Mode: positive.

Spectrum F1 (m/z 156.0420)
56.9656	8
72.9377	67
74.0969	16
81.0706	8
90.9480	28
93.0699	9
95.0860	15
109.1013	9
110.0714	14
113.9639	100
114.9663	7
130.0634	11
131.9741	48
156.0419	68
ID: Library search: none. No formula scored well. RT 1.7 min.

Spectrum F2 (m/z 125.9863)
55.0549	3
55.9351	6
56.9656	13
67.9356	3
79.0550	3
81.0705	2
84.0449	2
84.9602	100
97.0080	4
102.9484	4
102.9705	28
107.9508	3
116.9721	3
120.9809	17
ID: Likely calcium adduct ion: CaC3H4NO2+. RT 1.7 min.

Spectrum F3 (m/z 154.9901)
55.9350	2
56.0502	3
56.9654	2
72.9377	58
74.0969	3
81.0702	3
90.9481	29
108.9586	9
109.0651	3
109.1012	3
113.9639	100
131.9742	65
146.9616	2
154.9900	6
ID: Likely inorganic or metal-containing ion. RT 1.8 min.

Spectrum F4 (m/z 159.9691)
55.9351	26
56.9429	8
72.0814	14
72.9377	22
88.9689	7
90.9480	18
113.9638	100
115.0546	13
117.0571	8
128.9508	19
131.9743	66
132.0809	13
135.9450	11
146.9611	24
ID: Likely inorganic or metal-containing ion. RT 1.9 min.

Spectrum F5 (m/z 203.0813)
86.0969	20
146.1178	12
157.0761	100	C10H9N2+
203.0808	73	C11H11N2O2+ precursor
ID: C11H11N2O2+; most likely C11H10N2O2 as [M+H]+. No structure assigned. RT 1.9 min.

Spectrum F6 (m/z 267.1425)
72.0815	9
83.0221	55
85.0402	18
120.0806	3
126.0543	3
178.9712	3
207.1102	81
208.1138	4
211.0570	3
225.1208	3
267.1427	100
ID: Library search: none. Ranked ion formulas (unconfirmed): C10H20N4NaO3+ (76% of fragment height). Small ions: 85.0402 C3H5N2O+. RT 1.9 min.

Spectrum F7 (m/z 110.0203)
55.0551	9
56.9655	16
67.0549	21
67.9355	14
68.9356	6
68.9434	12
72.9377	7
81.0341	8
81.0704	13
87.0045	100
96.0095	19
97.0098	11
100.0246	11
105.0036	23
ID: Likely magnesium adduct ion: MgC2H4N3O+. This scan alone may not settle the call. RT 1.9 min.

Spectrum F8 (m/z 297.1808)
53.9440	1
55.0549	3	C4H7+
60.0122	2
85.0403	11	C3H5N2O+
97.0763	9	C5H9N2+
101.0601	3	C5H9O2+
178.0713	2
197.1281	16	C10H17N2O2+
246.1357	2	C14H18N2O2+•
265.1713	2
297.1803	100	C15H25N2O4+ precursor
ID: Best ion formula, uncertain: C15H25N2O4+. This scan alone may not settle the call. RT 2.0 min.

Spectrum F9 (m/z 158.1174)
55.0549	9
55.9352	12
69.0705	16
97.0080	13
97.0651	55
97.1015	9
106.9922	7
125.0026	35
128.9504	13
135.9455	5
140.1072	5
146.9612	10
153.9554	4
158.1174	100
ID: Ion formula C8H16NO2+; adduct and structure open. This scan alone may not settle the call. RT 2.0 min.

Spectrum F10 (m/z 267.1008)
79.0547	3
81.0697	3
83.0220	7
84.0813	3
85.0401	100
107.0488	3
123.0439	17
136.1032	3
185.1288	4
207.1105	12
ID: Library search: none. Ranked ion formulas (unconfirmed): C9H19N2O5S+ (85% of fragment height). The first would be C9H18N2O5S as [M+H]+. Assuming C9H19N2O5S+: peaks explained: 123.0439 C7H7O2+, 85.0401 C3H5N2O+. RT 2.0 min.

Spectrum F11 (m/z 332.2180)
69.9076	4
72.0814	21	C4H10N+
74.0606	8	C3H8NO+
86.0968	8	C5H12N+
101.0712	12	C4H9N2O+
129.1021	8	C6H13N2O+
173.1283	100	C8H17N2O2+
174.1317	8
201.1235	30	C9H17N2O3+
321.3149	6
ID: C15H30N3O5+; most likely C15H29N3O5 as [M+H]+. No structure assigned. Likely class: Carboxylic acids and derivatives. RT 2.0 min.
Ranked candidates for C15H29N3O5 [M+H]+: Thr-Val-Leu, CC(C)CC(NC(=O)C(NC(=O)C(N)C(C)O)C(C)C)C(=O)O (0.21); Thr-Val-Ile, CCC(C)C(NC(=O)C(NC(=O)C(N)C(C)O)C(C)C)C(=O)O (0.09); other (0.70)

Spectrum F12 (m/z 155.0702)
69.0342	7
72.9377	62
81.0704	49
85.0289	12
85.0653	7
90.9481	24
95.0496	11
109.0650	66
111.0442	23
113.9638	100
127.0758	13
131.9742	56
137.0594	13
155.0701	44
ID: Ion formula C8H11O3+; adduct and structure open. Some main peaks are unassigned, so the spectrum may be mixed. RT 2.1 min.

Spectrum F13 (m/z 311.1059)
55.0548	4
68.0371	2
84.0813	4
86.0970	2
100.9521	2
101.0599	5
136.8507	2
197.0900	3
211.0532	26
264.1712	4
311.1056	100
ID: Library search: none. Ranked ion formulas (unconfirmed): C14H19N2O4S+ (68% of fragment height). The first would be C14H18N2O4S as [M+H]+. Assuming C14H19N2O4S+: fragments: 211.0532 C9H11N2O2S+, 101.0599 C5H9O2+, 86.0970 C5H12N+, 84.0813 C5H10N+, 55.0548 C4H7+. RT 2.1 min.

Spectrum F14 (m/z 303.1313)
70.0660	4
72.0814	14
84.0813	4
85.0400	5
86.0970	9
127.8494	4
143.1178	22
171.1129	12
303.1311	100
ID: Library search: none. Ranked ion formulas (unconfirmed): C14H20N2NaO4+ (84% of fragment height). Small ions: 171.1129 C8H15N2O2+, 143.1178 C7H15N2O+, 86.0970 C5H12N+, 85.0400 C3H5N2O+, 84.0813 C5H10N+, 72.0814 C4H10N+. Often a marker: 86.0970 (leucine or isoleucine immonium), 84.0813 (lysine or pipecolate immonium); isomers are possible. RT 2.1 min.

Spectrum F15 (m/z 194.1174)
58.0659	13	C3H8N+
93.0702	2	C7H9+
97.0647	2	C6H9O+
99.9218	2
107.0493	5	C7H7O+
116.9682	2
125.0588	2
133.0652	3	C9H9O+
133.1009	2
135.0439	59	C8H7O2+
144.0664	2
152.0699	2
153.0545	2
194.1174	100	C11H16NO2+ precursor
ID: Tentatively (4-carboxyphenyl)methyl-trimethylazanium, C[N+](C)(C)Cc1ccc(C(=O)O)cc1 (C11H16NO2, [M]+). RT 2.2 min.
Ranked candidates for C11H16NO2 [M]+: (4-carboxyphenyl)methyl-trimethylazanium, C[N+](C)(C)Cc1ccc(C(=O)O)cc1 (0.56); (3-carboxyphenyl)methyl-trimethylazanium, C[N+](C)(C)Cc1cccc(C(=O)O)c1 (0.06); other (0.38)

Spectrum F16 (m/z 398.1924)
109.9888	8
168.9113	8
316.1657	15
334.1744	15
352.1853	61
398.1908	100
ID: Best ion formula, uncertain: C18H28N3O7+. This scan alone may not settle the call. RT 2.2 min.

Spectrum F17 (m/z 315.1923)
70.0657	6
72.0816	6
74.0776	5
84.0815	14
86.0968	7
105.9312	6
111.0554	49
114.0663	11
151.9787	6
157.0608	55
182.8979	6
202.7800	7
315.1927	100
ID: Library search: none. No formula scored well. Small ions: 157.0608 C6H9N2O3+, 114.0663 C4H8N3O+, 111.0554 C5H7N2O+, 86.0968 C5H12N+, 84.0815 C5H10N+, 70.0657 C4H8N+. Often a marker: 84.0815 (lysine or pipecolate immonium); isomers are possible. RT 2.2 min.

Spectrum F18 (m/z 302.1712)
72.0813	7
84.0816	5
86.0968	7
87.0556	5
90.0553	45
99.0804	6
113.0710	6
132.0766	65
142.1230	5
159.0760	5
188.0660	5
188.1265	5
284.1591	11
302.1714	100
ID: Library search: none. Ranked ion formulas (unconfirmed): C13H24N3O5+ (61% of fragment height). The first would be C13H23N3O5 as [M+H]+. Assuming C13H24N3O5+: fragments: 188.0660 C6H10N3O4+, 159.0760 C6H11N2O3+, 142.1230 C8H16NO+, 132.0766 C4H10N3O2+, 113.0710 C5H9N2O+, 99.0804 C6H11O+, 90.0553 C3H8NO2+, 87.0556 C3H7N2O+, 86.0968 C5H12N+, 84.0816 C5H10N+, 72.0813 C4H10N+. RT 2.2 min.

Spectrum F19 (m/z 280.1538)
55.0549	10	C4H7+
59.0497	3	C3H7O+
70.0657	3	C4H8N+
83.0497	5	C5H7O+
84.0817	3	C5H10N+
101.0599	15	C5H9O2+
148.0756	6	C9H10NO+
148.8366	2
158.9366	3
161.9826	2
180.1017	56	C10H14NO2+
181.0074	2
181.1054	4
280.1538	100	C15H22NO4+ precursor
ID: Best ion formula, uncertain: C15H22NO4+. RT 2.2 min.

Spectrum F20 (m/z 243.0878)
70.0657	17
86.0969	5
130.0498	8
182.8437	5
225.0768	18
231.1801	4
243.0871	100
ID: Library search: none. No formula scored well. Neutral losses: H2O to 225.0768. Small ions: 70.0657 C4H8N+. Often a marker: 70.0657 (proline immonium); isomers are possible. RT 2.2 min.

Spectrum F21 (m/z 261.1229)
68.0501	26	C4H6N+
70.0658	9	C4H8N+
84.0811	7	C5H10N+
86.0604	37	C4H8NO+
120.0808	100	C8H10N+
170.0678	4
170.0961	4	C12H12N+
184.1328	16
187.1226	13	C12H15N2+
202.1438	4
215.1182	19	C13H15N2O+
233.1276	10
236.1361	3
261.1232	53	C14H17N2O3+ precursor
ID: [M+H]+ of C14H16N2O3; probably cyclo(-L-Phe-D-6-Hyp), O=C1C(Cc2ccccc2)N=C(O)C2(O)CCCN12 or a near isomer. Likely class: Carboxylic acids and derivatives. RT 2.2 min.
Ranked candidates for C14H16N2O3 [M+H]+: cyclo(Phe-4-Hyp), O=C1C(Cc2ccccc2)N=C(O)C2CC(O)CN12 (0.30); cyclo(-L-Phe-D-6-Hyp), O=C1C(Cc2ccccc2)N=C(O)C2(O)CCCN12 (0.22); O=C1NC(Cc2ccccc2)C(=O)N2CCC(O)C12 (0.08); 3S-hydroxylcyclo(S-Pro-S-Phe), O=C1NC(Cc2ccccc2)C(=O)N2C(O)CCC12 (0.06); other (0.34)

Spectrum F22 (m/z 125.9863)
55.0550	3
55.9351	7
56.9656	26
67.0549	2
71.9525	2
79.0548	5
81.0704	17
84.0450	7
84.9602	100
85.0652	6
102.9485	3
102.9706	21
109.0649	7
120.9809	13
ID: Likely calcium adduct ion: CaC3H4NO2+. RT 2.2 min.

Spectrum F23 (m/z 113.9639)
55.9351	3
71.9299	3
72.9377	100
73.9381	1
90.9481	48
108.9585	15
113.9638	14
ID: Likely iron adduct ion: FeC2H4NO+. RT 2.2 min.

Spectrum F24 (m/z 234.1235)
81.0702	5	C6H9+
91.0540	3	C7H7+
93.0706	3	C7H9+
107.8667	3
133.1727	4
174.0375	6
198.1023	7	C12H12N3+
206.0024	5
216.0476	10
216.1130	73	C12H14N3O+
217.1164	5
219.0336	6
234.1236	100	C12H16N3O2+ precursor
ID: Best ion formula, uncertain: C12H16N3O2+. RT 2.2 min.

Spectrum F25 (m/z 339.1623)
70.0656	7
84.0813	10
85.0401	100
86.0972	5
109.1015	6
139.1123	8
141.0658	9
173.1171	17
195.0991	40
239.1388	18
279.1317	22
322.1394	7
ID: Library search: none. No formula scored well. Small ions: 173.1171 C9H17O3+, 141.0658 C6H9N2O2+, 139.1123 C9H15O+, 109.1015 C8H13+, 85.0401 C3H5N2O+, 84.0813 C5H10N+, 70.0656 C4H8N+. RT 2.2 min.

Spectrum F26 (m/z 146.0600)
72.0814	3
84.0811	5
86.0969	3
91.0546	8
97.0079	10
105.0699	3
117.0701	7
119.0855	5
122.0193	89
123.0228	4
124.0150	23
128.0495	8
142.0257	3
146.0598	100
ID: Ion formula C9H8NO+; adduct and structure open. RT 2.3 min.

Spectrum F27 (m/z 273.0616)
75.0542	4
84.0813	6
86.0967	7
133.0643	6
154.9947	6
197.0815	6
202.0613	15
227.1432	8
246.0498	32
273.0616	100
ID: Best ion formula, uncertain: C12H9N4O4+. This scan alone may not settle the call. RT 2.3 min.

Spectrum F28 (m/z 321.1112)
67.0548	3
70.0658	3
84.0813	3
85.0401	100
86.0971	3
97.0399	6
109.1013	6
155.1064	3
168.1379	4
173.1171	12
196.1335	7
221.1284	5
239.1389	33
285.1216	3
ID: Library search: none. Ranked ion formulas (unconfirmed): C12H21N2O6S+ (82% of fragment height). The first would be C12H20N2O6S as [M+H]+. Assuming C12H21N2O6S+: assigned ions: 239.1389 C12H19N2O3+, 221.1284 C12H17N2O2+, 196.1335 C11H18NO2+, 173.1171 C9H17O3+, 168.1379 C10H18NO+, 109.1013 C8H13+, 97.0399 C4H5N2O+, 85.0401 C3H5N2O+. RT 2.3 min.

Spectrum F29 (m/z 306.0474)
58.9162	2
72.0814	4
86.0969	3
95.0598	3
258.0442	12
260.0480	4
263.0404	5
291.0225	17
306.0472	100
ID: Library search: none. No formula scored well. Neutral losses: CH4S to 258.0442. Small ions: 86.0969 C5H12N+, 72.0814 C4H10N+. Often a marker: 86.0969 (leucine or isoleucine immonium); isomers are possible. RT 2.3 min.

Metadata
Organism or sample type: Rattus norvegicus
Instrument: Q Exactive
Preparation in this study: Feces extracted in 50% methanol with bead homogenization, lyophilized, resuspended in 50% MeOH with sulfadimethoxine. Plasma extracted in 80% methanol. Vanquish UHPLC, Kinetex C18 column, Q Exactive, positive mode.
Treatment: control diet
Method: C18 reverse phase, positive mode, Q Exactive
Material: feces
Strain: Sprague Dawley
Time: time point 2
Extract: methanol-water methanol-water (1:1)
Latitude and longitude as deposited: 42.06 N, 87.67 W
Title: ONR Primary - Stool and Plasma
Accession: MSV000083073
